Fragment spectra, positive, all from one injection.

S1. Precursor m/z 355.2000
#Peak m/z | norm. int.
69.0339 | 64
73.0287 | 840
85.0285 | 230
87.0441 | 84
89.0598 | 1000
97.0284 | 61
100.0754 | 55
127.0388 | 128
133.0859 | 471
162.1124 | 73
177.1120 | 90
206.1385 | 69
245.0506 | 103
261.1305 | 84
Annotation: Fragments with one fitting formula: 162.1124 C7H16NO3+, 97.0284 C5H5O2+, 89.0598 C4H9O2+, 87.0441 C4H7O2+, 85.0285 C4H5O2+, 73.0287 C3H5O2+, 69.0339 C4H5O+. Commonly read as 89.0598 (polyethylene glycol unit), though other structures fit. Eluted at 36 s.

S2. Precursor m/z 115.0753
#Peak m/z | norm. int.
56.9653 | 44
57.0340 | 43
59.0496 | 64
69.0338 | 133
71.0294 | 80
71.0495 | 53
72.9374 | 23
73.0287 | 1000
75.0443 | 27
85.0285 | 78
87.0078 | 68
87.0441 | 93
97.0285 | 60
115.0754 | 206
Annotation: Likely formula C6H10O2 ([M+H]+, ion C6H11O2+). (p = 0.77). Eluted at 34 s.
Fragment ions: 57.0340: C3H5O+ (loss of C3H6O); 59.0496: C3H7O+ (loss of C3H4O); 69.0338: C4H5O+ (loss of C2H6O); 71.0495: C4H7O+ (loss of C2H4O); 73.0287: C3H5O2+ (loss of C3H6); 85.0285: C4H5O2+ (loss of C2H6); 87.0441: C4H7O2+ (loss of C2H4); 115.0754: C6H11O2+ (precursor)

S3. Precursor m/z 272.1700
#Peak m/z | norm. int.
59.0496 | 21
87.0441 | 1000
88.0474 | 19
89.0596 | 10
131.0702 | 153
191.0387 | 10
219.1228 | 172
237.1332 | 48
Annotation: Likely formula C10H22O7 ([M+NH4]+, ion C10H26NO7+). (p = 0.83). Eluted at 69 s.
Fragment ions: 87.0441: C4H7O2+ (loss of C6H19NO5); 131.0702: C6H11O3+ (loss of C4H15NO4); 219.1228: C10H19O5+ (loss of 2 H2O + NH3); 237.1332: C10H21O6+ (loss of H2O + NH3)

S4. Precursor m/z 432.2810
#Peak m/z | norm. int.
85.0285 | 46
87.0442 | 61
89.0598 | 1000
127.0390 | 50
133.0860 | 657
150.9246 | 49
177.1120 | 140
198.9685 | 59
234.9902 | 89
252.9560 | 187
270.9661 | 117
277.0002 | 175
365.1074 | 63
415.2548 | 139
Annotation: Likely Nonaethylene glycol, OCCOCCOCCOCCOCCOCCOCCOCCOCCO (C18H38O10, [M+NH4]+). Class: Organooxygen compounds. (p = 0.84). Eluted at 52 s.
Ranked candidates for C18H38O10 [M+NH4]+: 84% Nonaethylene glycol, OCCOCCOCCOCCOCCOCCOCCOCCOCCO; 16% something else
Fragment ions: 85.0285: C4H5O2+; 87.0442: C4H7O2+; 89.0598: C4H9O2+ (*CCOCCO); 127.0390: C6H7O3+; 177.1120: C8H17O4+ (*CCOCCOCCOCCO); 415.2548: C18H39O10+ (loss of NH3)

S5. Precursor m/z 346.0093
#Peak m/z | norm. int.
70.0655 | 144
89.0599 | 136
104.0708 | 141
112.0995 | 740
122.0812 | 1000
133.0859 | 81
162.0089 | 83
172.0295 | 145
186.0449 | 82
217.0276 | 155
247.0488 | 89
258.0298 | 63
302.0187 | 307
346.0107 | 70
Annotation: Probably not a sample metabolite as such: iron adduct ion, FeC10H14N2O8+. (p = 0.66). Eluted at 36 s.

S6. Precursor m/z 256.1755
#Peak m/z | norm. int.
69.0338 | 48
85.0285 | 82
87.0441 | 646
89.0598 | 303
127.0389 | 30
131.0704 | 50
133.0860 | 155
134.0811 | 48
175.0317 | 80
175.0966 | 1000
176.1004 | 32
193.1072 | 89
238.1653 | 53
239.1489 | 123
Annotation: [M+NH4]+ of C10H22O6; a weak lead is 2-[2-[2-(2,2-dimethoxyethoxy)ethoxy]ethoxy]ethanol, COC(COCCOCCOCCO)OC or something close to it. Class: Organooxygen compounds. (p = 0.51). Eluted at 24 s.
Ranked candidates for C10H22O6 [M+NH4]+: 46% 2-[2-[2-(2,2-dimethoxyethoxy)ethoxy]ethoxy]ethanol, COC(COCCOCCOCCO)OC; 5% pentaethylene glycol, OCCOCCOCCOCCOCCO; 5% 2-[2-(2,2-dimethoxyethoxy)ethoxy]-1,1-dimethoxyethane, COC(COCCOCC(OC)OC)OC; 44% something else
Fragment ions: 69.0338: C4H5O+ (loss of C6H21NO5); 85.0285: C4H5O2+ (loss of C6H21NO4); 87.0441: C4H7O2+ (loss of C6H19NO4); 89.0598: C4H9O2+ (loss of C6H17NO4); 131.0704: C6H11O3+ (loss of C4H15NO3); 175.0966: C8H15O4+ (loss of C2H11NO2); 193.1072: C8H17O5+ (loss of C2H9NO); 238.1653: C10H24NO5+ (loss of H2O); 239.1489: C10H23O6+ (loss of NH3)

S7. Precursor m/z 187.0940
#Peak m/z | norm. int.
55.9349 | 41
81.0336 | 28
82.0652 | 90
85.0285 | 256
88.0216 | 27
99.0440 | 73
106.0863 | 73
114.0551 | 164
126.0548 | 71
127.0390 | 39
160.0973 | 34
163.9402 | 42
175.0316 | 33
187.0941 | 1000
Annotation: Composition C7H16NaO4+; not identified further. This ion alone may not settle the call. Eluted at 39 s.

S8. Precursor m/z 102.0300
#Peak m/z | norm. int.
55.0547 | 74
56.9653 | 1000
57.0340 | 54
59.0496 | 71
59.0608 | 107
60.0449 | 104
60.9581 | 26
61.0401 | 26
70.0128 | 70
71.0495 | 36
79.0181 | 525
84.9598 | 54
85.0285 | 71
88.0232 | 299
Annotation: Fragments with one fitting formula: 85.0285 C4H5O2+, 57.0340 C3H5O+. Eluted at 37 s.

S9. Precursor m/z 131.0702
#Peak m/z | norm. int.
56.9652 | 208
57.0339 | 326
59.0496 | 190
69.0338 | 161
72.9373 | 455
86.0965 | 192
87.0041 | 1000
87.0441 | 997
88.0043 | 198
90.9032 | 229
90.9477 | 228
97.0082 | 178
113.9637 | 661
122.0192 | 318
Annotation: Fragments with one fitting formula: 87.0441 C4H7O2+, 69.0338 C4H5O+, 59.0496 C3H7O+, 57.0339 C3H5O+. Eluted at 68 s.

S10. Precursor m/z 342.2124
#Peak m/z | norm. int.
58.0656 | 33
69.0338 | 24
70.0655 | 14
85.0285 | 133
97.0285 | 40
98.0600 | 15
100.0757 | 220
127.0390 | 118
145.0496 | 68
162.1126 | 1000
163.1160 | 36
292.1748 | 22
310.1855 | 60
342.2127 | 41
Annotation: Tentative formulas, best first: C14H32NO8+ 0.88. Under C14H32NO8+: main product ions: 310.1855 C13H28NO7+, 162.1126 C7H16NO3+, 145.0496 C6H9O4+, 127.0390 C6H7O3+, 85.0285 C4H5O2+. Eluted at 28 s.

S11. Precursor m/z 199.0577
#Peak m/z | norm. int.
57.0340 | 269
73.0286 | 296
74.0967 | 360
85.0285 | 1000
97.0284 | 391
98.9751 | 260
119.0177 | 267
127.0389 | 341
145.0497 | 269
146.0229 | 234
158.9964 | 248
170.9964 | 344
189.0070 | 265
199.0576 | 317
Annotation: Fragments with one fitting formula: 145.0497 C6H9O4+, 127.0389 C6H7O3+, 85.0285 C4H5O2+, 73.0286 C3H5O2+, 57.0340 C3H5O+. Eluted at 65 s.

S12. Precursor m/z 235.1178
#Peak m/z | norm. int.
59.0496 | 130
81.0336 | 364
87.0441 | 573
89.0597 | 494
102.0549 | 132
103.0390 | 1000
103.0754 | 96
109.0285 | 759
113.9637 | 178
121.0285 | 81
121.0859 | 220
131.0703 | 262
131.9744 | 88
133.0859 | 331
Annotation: Tentative composition C10H19O6+. (p = 0.77). Eluted at 63 s.
Ranked candidates: 11% O=C1COCCOCCOCCOCCO1 as [M+H]+ (in silico); 3% O=C(CO)OCCOCCOCCOCCO as [M+H-H2O]+; 86% something else
Fragment ions: 59.0496: C3H7O+ (loss of C7H12O5); 81.0336: C5H5O+ (loss of C5H14O5); 87.0441: C4H7O2+ (loss of C6H12O4); 89.0597: C4H9O2+ (loss of C6H10O4); 103.0390: C4H7O3+ (loss of C6H12O3); 103.0754: C5H11O2+ (loss of C5H8O4); 109.0285: C6H5O2+ (loss of C4H14O4); 121.0285: C7H5O2+ (loss of C3H14O4); 121.0859: C5H13O3+ (loss of C5H6O3); 131.0703: C6H11O3+ (loss of C4H8O3)

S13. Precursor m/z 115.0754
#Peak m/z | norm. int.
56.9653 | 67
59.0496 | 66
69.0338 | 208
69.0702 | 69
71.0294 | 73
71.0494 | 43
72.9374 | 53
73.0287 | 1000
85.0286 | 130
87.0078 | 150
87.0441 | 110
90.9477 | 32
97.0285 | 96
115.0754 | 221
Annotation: Likely formula C6H10O2 ([M+H]+, ion C6H11O2+). (p = 0.78). Eluted at 55 s.
Fragment ions: 59.0496: C3H7O+ (loss of C3H4O); 69.0338: C4H5O+ (loss of C2H6O); 69.0702: C5H9+ (loss of CH2O2); 71.0494: C4H7O+ (loss of C2H4O); 73.0287: C3H5O2+ (loss of C3H6); 85.0286: C4H5O2+ (loss of C2H6); 87.0441: C4H7O2+ (loss of C2H4); 115.0754: C6H11O2+ (precursor)

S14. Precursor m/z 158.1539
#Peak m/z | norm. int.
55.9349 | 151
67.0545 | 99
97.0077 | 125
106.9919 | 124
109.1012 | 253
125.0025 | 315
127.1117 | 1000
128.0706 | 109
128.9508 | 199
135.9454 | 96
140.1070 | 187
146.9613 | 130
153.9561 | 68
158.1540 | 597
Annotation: Composition C9H20NO+; not identified further. Eluted at 44 s.

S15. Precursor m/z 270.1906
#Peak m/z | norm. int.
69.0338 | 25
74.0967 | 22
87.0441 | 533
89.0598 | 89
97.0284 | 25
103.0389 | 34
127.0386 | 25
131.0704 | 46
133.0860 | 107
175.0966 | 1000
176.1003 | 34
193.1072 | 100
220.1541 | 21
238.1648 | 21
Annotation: Tentative composition C11H28NO6+. (p = 0.50). Eluted at 35 s.
Fragment ions: 87.0441: C4H7O2+ (loss of C7H21NO4); 89.0598: C4H9O2+ (loss of C7H19NO4); 131.0704: C6H11O3+ (loss of C5H17NO3); 175.0966: C8H15O4+ (loss of C3H13NO2); 193.1072: C8H17O5+ (loss of C3H11NO)

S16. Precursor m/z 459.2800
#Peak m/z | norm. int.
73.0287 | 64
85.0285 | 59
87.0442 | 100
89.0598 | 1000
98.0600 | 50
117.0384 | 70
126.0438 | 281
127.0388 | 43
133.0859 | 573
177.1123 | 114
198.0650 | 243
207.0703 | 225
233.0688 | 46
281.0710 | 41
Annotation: [M+H]+ of C20H42O11; best candidate, uncertain: decaethylene glycol, OCCOCCOCCOCCOCCOCCOCCOCCOCCOCCO. Class: Organooxygen compounds. (p = 0.63). Eluted at 33 s.
Ranked candidates for C20H42O11 [M+H]+: 63% decaethylene glycol, OCCOCCOCCOCCOCCOCCOCCOCCOCCOCCO; 37% something else
Fragment ions: 73.0287: C3H5O2+; 85.0285: C4H5O2+; 87.0442: C4H7O2+; 89.0598: C4H9O2+; 127.0388: C6H7O3+; 177.1123: C8H17O4+

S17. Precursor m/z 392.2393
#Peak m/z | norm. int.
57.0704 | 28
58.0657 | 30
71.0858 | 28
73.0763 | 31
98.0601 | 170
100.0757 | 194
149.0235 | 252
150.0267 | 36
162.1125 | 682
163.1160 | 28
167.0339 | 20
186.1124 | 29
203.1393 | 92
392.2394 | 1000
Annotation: Fragments with one fitting formula: 162.1125 C7H16NO3+, 100.0757 C5H10NO+, 98.0601 C5H8NO+. Eluted at 30 s.

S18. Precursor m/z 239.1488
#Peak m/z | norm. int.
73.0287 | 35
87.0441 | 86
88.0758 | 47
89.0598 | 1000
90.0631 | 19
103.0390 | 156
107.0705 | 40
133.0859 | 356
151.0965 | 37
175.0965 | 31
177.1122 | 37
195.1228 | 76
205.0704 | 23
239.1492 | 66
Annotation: Likely pentaethylene glycol, OCCOCCOCCOCCOCCO (C10H22O6, [M+H]+). (p = 0.82). Eluted at 26 s.
Ranked candidates for C10H22O6 [M+H]+: 82% pentaethylene glycol, OCCOCCOCCOCCOCCO; 18% something else
Fragment ions: 87.0441: C4H7O2+ (loss of C6H16O4); 89.0598: C4H9O2+ (*CCOCCO); 103.0390: C4H7O3+ (loss of C6H16O3); 107.0705: C4H11O3+ (*OCCOCCO); 195.1228: C8H19O5+ (loss of C2H4O); 239.1492: C10H23O6+ (precursor)

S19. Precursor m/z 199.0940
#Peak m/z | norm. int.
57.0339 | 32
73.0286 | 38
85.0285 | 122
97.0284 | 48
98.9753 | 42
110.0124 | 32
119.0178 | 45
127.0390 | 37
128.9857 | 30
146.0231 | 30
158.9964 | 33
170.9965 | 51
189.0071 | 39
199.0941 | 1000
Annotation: Fragments with one fitting formula: 127.0390 C6H7O3+, 73.0286 C3H5O2+, 57.0339 C3H5O+. Eluted at 55 s.

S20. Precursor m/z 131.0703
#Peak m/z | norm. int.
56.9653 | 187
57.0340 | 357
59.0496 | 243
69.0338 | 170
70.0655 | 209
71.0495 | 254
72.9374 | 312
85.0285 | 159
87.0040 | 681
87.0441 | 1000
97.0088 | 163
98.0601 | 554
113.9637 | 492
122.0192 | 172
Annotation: Mass differences fit C2H6O to 85.0285, C2H4O2 to 71.0495. Fragments with one fitting formula: 87.0441 C4H7O2+, 85.0285 C4H5O2+, 71.0495 C4H7O+, 70.0655 C4H8N+, 69.0338 C4H5O+, 59.0496 C3H7O+, 57.0340 C3H5O+. Commonly read as 70.0655 (proline immonium), though other structures fit. Eluted at 39 s.

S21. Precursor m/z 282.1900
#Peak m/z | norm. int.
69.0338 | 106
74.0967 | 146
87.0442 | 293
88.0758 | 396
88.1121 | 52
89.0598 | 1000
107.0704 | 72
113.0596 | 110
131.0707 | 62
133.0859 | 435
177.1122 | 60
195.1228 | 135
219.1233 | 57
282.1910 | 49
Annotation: Tentative composition C12H28NO6+. This ion alone may not settle the call. (p = 0.63). Eluted at 31 s.
Fragment ions: 69.0338: C4H5O+; 74.0967: C4H12N+; 87.0442: C4H7O2+ (loss of C8H21NO4); 88.0758: C4H10NO+ (loss of C8H18O5); 88.1121: C5H14N+ (loss of C7H14O6); 89.0598: C4H9O2+ (loss of C8H19NO4); 107.0704: C4H11O3+ (loss of C8H17NO3); 113.0596: C6H9O2+ (loss of C6H19NO4); 131.0707: C6H11O3+ (loss of C6H17NO3); 177.1122: C8H17O4+ (loss of C4H11NO2); 195.1228: C8H19O5+ (loss of C4H9NO); 219.1233: C10H19O5+ (loss of C2H9NO); 282.1910: C12H28NO6+ (precursor)

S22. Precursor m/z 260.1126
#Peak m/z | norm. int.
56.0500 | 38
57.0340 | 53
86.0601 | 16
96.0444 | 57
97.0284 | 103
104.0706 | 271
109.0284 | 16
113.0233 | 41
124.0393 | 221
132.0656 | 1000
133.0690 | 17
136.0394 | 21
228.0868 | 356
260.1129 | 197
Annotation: Tentative composition C11H18NO6+. (p = 0.69). Eluted at 32 s.
Fragment ions: 57.0340: C3H5O+; 96.0444: C5H6NO+ (loss of C6H12O5); 97.0284: C5H5O2+ (loss of C6H13NO4); 104.0706: C4H10NO2+ (loss of C7H8O4); 113.0233: C5H5O3+ (loss of C6H13NO3); 124.0393: C6H6NO2+ (loss of C5H12O4); 132.0656: C5H10NO3+ (loss of C6H8O3); 228.0868: C10H14NO5+ (loss of CH4O); 260.1129: C11H18NO6+ (precursor)

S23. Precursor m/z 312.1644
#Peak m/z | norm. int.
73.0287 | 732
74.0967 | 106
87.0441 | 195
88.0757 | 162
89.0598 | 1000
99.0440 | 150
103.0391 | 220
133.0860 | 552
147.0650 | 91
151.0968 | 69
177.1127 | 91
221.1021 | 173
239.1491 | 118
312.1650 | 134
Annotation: Mass differences fit C3H9NO2 to 221.1021. Tentative formulas, best first: C12H26NO8+ 0.64. Under C12H26NO8+: main product ions: 239.1491 C10H23O6+, 221.1021 C9H17O6+, 177.1127 C8H17O4+, 151.0968 C6H15O4+, 147.0650 C6H11O4+, 103.0391 C4H7O3+, 99.0440 C5H7O2+, 89.0598 C4H9O2+, 87.0441 C4H7O2+, 73.0287 C3H5O2+. Eluted at 45 s.

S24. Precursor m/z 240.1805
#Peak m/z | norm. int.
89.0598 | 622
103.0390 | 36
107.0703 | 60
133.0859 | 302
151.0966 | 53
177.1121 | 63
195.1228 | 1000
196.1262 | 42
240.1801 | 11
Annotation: Likely 3,6,9,12-Tetraoxatetradecan-1-ol, CCOCCOCCOCCOCCO (C10H22O5, [M+NH4]+). (p = 0.73). Eluted at 29 s.
Ranked candidates for C10H22O5 [M+NH4]+: 73% 3,6,9,12-Tetraoxatetradecan-1-ol, CCOCCOCCOCCOCCO; 27% something else
Fragment ions: 89.0598: C4H9O2+ (loss of C6H17NO3); 107.0703: C4H11O3+ (*OCCOCCO); 151.0966: C6H15O4+ (*OCCOCCOCCO); 177.1121: C8H17O4+ (loss of C2H9NO); 195.1228: C8H19O5+ (loss of C2H7N); 240.1801: C10H26NO5+ (precursor)

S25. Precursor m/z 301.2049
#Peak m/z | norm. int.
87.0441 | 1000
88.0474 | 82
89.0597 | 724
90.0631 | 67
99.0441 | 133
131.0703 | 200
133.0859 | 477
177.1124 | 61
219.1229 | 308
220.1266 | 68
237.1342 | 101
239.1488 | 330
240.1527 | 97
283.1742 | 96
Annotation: Fragments with one fitting formula: 99.0441 C5H7O2+, 89.0597 C4H9O2+, 87.0441 C4H7O2+. Commonly read as 89.0597 (polyethylene glycol unit), though other structures fit. Eluted at 62 s.

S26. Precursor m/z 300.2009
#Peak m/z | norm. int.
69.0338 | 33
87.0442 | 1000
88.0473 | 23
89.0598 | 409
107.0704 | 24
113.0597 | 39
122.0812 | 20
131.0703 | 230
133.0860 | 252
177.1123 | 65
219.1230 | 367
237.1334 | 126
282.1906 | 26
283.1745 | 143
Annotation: Likely Hexaethylene glycol, OCCOCCOCCOCCOCCOCCO (C12H26O7, [M+NH4]+). Class: Organooxygen compounds. (p = 0.81). Eluted at 31 s.
Ranked candidates for C12H26O7 [M+NH4]+: 81% Hexaethylene glycol, OCCOCCOCCOCCOCCOCCO; 19% something else
Fragment ions: 87.0442: C4H7O2+; 89.0598: C4H9O2+ (*CCOCCO); 131.0703: C6H11O3+ (loss of C6H19NO4); 219.1230: C10H19O5+ (loss of C2H11NO2); 237.1334: C10H21O6+ (*OCCOCCOCCOCCOCCO); 283.1745: C12H27O7+ (loss of NH3)

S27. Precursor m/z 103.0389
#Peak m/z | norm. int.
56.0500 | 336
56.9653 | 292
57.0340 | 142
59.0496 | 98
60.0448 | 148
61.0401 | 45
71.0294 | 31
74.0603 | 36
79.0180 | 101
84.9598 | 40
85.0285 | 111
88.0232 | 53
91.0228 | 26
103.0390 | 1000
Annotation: Tentative composition C4H7O3+. Eluted at 27 s.

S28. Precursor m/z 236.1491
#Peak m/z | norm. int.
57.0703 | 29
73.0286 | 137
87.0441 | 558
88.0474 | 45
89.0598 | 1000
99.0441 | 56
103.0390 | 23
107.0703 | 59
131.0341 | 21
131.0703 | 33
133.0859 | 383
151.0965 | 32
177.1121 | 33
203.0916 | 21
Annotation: Likely formula C10H18O5 ([M+NH4]+, ion C10H22NO5+). (p = 0.86). Eluted at 67 s.
Ranked candidates for C10H18O5 [M+NH4]+: 35% 2-[2-[2-(2-ethynoxyethoxy)ethoxy]ethoxy]ethanol, C#COCCOCCOCCOCCO; 7% 2-methylidene-1,3,6,9,12-pentaoxacyclotetradecane, C=C1OCCOCCOCCOCCO1; 58% something else
Fragment ions: 73.0286: C3H5O2+ (loss of C7H17NO3); 87.0441: C4H7O2+ (loss of C6H15NO3); 89.0598: C4H9O2+ (loss of C6H13NO3); 99.0441: C5H7O2+ (loss of C5H15NO3); 107.0703: C4H11O3+ (loss of C6H11NO2)

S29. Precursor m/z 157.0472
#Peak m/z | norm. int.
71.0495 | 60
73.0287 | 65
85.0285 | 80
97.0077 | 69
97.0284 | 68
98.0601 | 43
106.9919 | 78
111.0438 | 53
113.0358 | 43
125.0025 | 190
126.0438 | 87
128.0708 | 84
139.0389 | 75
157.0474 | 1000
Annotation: Composition C5H10NaO4+; not identified further. This ion alone may not settle the call. Eluted at 28 s.

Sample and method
Source given for the study: environmental samples
Mass spectrometer: Q Exactive
Preparation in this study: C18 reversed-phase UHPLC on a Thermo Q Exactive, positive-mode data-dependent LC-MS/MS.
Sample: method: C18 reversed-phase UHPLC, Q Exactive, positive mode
Study: EMP 500 Metabolomics
Keywords: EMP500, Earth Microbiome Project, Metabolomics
